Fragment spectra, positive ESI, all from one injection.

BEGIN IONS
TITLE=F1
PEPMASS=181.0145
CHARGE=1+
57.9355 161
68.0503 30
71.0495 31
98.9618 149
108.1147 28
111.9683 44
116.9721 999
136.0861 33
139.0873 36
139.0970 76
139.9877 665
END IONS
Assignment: Likely inorganic or metal-containing ion. tR 530 s.

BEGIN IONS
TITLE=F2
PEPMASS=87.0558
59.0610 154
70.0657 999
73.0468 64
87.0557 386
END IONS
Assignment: Tentative composition C3H7N2O+. A better scan would help confirm this. tR 526 s.

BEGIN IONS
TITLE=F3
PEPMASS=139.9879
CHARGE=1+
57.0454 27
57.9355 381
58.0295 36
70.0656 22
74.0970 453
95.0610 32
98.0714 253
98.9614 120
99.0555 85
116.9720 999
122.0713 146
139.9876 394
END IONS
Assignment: Likely inorganic or metal-containing ion. A better scan would help confirm this. tR 527 s.

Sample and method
Mass spectrometer: Q Exactive Plus
Sample metadata: state: OK; extract: methanol/dichloromethane/ethyl acetate/acetonitrile 1:1:1:1; method: C18 reverse phase, positive mode, Q Exactive Plus; setting: city: Oklahoma City; material: backyard soil
Project: Universtiy of Oklahoma USA soils 2019
